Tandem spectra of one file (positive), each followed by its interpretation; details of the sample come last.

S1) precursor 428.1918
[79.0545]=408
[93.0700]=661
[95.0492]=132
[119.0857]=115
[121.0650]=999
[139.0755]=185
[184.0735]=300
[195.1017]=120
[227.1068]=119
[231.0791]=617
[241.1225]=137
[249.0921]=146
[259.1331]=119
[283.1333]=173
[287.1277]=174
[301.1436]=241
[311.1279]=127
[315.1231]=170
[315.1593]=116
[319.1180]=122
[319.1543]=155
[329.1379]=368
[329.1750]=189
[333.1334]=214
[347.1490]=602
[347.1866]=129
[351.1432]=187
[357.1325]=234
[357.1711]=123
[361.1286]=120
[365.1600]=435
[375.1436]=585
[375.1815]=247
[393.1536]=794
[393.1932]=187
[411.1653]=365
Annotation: Mass differences fit NH3 to 411.1653. Ranked ion formulas (unconfirmed): C20H30NO9+ (78% of fragment height). The first would be C20H26O9 as [M+NH4]+. If C20H30NO9+: fragments: 393.1536 C20H25O8+, 347.1490 C19H23O6+, 121.0650 C8H9O+, 93.0700 C7H9+. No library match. Elutes at 320 s.

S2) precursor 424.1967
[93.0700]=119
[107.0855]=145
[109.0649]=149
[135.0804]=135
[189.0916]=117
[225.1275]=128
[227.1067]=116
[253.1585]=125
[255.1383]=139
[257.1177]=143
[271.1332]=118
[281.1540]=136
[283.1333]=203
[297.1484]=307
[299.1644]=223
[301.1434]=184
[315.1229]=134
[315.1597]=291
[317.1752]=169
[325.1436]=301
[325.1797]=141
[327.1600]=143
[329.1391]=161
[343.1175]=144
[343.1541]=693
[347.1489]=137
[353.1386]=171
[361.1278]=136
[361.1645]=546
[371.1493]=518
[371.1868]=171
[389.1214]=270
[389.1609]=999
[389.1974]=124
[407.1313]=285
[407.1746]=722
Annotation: Mass differences fit H2O + NH3 to 389.1609. Fragments: 389.1609 C21H25O7+, 371.1493 C21H23O6+, 361.1645 C20H25O6+, 343.1541 C20H23O5+, 325.1436 C20H21O4+, 297.1484 C19H21O3+. Likely formula C21H26O8 ([M+NH4]+, ion C21H30NO8+). Elutes at 320 s.

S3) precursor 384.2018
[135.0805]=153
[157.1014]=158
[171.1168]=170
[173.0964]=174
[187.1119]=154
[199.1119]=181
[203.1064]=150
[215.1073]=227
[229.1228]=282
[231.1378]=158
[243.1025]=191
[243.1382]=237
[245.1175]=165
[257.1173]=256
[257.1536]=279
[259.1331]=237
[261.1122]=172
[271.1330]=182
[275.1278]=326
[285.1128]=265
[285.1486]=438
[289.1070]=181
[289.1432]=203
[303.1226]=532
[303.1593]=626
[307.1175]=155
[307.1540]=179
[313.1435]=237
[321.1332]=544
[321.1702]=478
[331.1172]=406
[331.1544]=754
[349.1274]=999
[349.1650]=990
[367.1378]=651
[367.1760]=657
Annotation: Mass differences fit NH3 to 367.1760, H2O + NH3 to 349.1650. Assigned ions: 349.1650 C19H25O6+, 331.1544 C19H23O5+. Likely formula C19H26O7 ([M+NH4]+, ion C19H30NO7+). Elutes at 327 s.

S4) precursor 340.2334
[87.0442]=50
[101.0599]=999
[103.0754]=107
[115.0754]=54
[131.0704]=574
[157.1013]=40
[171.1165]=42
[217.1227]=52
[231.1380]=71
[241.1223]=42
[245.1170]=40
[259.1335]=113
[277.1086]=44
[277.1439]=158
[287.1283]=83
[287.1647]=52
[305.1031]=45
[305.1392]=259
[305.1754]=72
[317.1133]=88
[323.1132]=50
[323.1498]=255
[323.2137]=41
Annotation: Peaks explained: 131.0704 C6H11O3+, 101.0599 C5H9O2+. Likely formula C15H30O7 ([M+NH4]+, ion C15H34NO7+). Elutes at 334 s.

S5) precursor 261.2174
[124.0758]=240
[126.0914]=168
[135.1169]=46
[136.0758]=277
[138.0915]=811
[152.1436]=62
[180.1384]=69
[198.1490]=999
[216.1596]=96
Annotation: Ranked ion formulas (unconfirmed): C13H29N2O3+ (88% of fragment height). If C13H29N2O3+: fragments: 198.1490 C11H20NO2+, 138.0915 C8H12NO+, 136.0758 C8H10NO+. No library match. Elutes at 342 s.

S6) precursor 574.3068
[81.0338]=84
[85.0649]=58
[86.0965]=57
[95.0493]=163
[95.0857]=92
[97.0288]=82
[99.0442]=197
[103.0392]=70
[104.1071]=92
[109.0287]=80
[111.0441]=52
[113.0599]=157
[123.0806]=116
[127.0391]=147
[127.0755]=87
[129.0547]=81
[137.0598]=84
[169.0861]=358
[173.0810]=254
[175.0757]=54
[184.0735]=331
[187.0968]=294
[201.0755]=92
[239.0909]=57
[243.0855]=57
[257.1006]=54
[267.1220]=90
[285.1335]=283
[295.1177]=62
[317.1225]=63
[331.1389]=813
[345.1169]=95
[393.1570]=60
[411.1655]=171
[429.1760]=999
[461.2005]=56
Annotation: Fragments with one fitting formula: 173.0810 C8H13O4+, 169.0861 C9H13O3+, 113.0599 C6H9O2+, 99.0442 C5H7O2+, 95.0493 C6H7O+. Formula: undetermined. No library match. Elutes at 343 s.

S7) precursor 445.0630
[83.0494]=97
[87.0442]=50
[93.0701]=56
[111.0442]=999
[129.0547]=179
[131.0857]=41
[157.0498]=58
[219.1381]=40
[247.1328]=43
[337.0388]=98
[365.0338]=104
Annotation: Fragments with one fitting formula: 157.0498 C7H9O4+, 129.0547 C6H9O3+, 111.0442 C6H7O2+, 93.0701 C7H9+, 83.0494 C5H7O+. Formula: undetermined. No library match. Elutes at 343 s.

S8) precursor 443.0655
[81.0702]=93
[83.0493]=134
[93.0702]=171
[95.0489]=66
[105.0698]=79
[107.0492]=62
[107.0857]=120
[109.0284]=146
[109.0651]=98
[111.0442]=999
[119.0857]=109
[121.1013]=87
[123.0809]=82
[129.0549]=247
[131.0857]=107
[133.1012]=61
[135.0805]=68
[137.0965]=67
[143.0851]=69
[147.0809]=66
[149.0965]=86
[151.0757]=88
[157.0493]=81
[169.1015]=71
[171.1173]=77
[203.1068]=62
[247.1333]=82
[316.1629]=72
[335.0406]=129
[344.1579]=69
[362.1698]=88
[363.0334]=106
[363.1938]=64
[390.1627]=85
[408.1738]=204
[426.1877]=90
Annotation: Fragments with one fitting formula: 129.0549 C6H9O3+, 111.0442 C6H7O2+, 109.0284 C6H5O2+, 93.0702 C7H9+, 83.0493 C5H7O+. Ranked ion formulas (unconfirmed): C18H19O11S+ (78% of fragment height); C19H15N4O7S+ (74% of fragment height). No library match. Elutes at 347 s.

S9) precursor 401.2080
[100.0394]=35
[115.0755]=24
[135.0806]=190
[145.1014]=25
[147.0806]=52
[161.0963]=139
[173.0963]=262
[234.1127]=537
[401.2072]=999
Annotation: Fragment formulas: 234.1127 C13H16NO3+, 173.0963 C12H13O+. Likely formula C22H28N2O5 ([M+H]+, ion C22H29N2O5+). Elutes at 348 s.
Ranked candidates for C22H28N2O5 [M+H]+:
  CC(Cc1ccc(OCC2CNC(=O)O2)cc1)NCC(O)COc1ccccc1 (in silico), p=20%
  other, p=80%

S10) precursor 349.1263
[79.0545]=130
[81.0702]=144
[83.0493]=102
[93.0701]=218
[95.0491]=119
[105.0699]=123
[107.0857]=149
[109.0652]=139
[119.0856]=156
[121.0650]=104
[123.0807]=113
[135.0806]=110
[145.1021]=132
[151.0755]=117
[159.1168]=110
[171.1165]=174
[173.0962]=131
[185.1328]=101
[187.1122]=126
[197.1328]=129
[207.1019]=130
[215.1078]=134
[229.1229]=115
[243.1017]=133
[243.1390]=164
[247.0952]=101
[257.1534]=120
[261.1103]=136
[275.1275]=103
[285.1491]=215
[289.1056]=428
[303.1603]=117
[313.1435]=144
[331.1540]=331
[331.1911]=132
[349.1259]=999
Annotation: Mass differences fit C2H4O2 to 289.1056. Likely formula C16H22O7 ([M+Na]+, ion C16H22NaO7+). Another ion of the same compound would help confirm this. Elutes at 351 s.

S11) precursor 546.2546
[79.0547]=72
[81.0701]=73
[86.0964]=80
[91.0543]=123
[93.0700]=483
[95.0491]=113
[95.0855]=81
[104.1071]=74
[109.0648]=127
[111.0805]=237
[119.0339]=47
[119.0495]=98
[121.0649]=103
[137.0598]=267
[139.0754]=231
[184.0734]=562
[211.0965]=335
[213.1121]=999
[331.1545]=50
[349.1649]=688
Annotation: Ranked ion formulas (unconfirmed): C25H40NO12+ (97% of fragment height). If C25H40NO12+: fragment formulas: 349.1649 C19H25O6+, 213.1121 C11H17O4+, 211.0965 C11H15O4+, 137.0598 C8H9O2+, 111.0805 C7H11O+, 93.0700 C7H9+. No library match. Elutes at 353 s.

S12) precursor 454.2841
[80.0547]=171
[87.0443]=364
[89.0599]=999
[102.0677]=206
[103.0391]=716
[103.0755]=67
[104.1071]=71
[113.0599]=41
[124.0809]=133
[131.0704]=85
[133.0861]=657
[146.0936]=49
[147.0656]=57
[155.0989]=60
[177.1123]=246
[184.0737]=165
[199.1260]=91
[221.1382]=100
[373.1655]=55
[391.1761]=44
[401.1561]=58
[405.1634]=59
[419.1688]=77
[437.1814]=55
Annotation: Fragments with one fitting formula: 133.0861 C6H13O3+, 131.0704 C6H11O3+, 103.0391 C4H7O3+, 89.0599 C4H9O2+, 87.0443 C4H7O2+. Formula: undetermined. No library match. Elutes at 354 s.

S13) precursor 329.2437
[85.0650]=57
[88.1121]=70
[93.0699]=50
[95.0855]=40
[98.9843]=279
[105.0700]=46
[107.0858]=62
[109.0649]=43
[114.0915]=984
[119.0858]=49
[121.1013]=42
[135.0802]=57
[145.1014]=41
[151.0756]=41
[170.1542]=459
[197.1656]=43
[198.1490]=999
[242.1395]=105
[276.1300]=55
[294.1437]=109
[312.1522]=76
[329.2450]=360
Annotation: Fragment formulas: 242.1395 C12H20NO4+, 198.1490 C11H20NO2+, 170.1542 C10H20NO+, 114.0915 C6H12NO+, 107.0858 C8H11+, 88.1121 C5H14N+. Tentative composition C17H33N2O4+. Elutes at 359 s.

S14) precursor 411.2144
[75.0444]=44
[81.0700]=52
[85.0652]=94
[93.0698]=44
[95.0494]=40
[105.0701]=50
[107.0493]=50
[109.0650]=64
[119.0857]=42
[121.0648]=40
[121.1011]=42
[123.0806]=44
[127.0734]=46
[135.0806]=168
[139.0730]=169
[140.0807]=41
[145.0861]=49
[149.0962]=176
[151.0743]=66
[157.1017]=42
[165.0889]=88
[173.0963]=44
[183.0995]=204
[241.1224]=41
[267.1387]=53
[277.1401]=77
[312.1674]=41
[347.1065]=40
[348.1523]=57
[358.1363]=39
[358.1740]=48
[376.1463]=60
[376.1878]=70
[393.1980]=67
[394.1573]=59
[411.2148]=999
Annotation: Likely formula C21H26N6O3 ([M+H]+, ion C21H27N6O3+). Class: Benzene and substituted derivatives. This scan alone may not settle the call. Elutes at 359 s.
Ranked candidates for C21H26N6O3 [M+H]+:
  CC(C)(c1ccc(O)cc1)c1ccc(OCC(O)CNc2nc(N)nc(N)n2)cc1 (in silico), p=17%
  other, p=83%

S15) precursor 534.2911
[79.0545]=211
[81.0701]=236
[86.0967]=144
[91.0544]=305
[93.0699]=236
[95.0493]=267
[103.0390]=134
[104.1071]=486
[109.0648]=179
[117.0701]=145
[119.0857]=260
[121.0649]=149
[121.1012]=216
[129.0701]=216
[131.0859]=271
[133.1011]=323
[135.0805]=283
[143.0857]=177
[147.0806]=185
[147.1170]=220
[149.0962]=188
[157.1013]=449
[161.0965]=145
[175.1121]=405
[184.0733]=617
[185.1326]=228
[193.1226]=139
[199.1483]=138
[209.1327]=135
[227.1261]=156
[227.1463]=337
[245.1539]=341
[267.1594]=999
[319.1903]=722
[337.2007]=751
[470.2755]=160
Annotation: Mass differences fit CH2O2 + H2O to 470.2755. Ranked ion formulas (unconfirmed): C25H44NO11+ (88% of fragment height). If C25H44NO11+: peaks explained: 337.2007 C19H29O5+, 267.1594 C15H23O4+, 175.1121 C12H15O+, 157.1013 C12H13+. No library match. Elutes at 366 s.

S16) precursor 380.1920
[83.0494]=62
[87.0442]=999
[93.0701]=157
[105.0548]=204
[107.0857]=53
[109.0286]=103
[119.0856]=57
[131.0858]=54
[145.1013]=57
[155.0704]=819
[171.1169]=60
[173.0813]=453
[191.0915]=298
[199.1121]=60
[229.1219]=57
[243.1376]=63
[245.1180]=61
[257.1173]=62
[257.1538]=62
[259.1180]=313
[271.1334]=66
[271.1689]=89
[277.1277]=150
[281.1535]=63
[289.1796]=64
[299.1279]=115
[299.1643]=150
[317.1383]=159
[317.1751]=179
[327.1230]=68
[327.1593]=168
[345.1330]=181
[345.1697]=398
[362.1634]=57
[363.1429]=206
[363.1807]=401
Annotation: Fragments: 173.0813 C8H13O4+, 155.0704 C8H11O3+, 87.0442 C4H7O2+. Tentatively CC(O)CC(=O)OC(C)CC(=O)OC(C)CC(=O)OC(C)CC(=O)O (C16H26O9, [M+NH4]+). Class: Carboxylic acids and derivatives. Elutes at 368 s.
Ranked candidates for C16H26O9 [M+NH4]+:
  CC(O)CC(=O)OC(C)CC(=O)OC(C)CC(=O)OC(C)CC(=O)O, p=67%
  other, p=33%

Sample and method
Source given for the study: Ocean Environmental Samples
Mass spectrometer: Q Exactive
Sample: method: Q Exactive
Title: 220420 EcoHABMBARI0421 EnvMetabOrbi
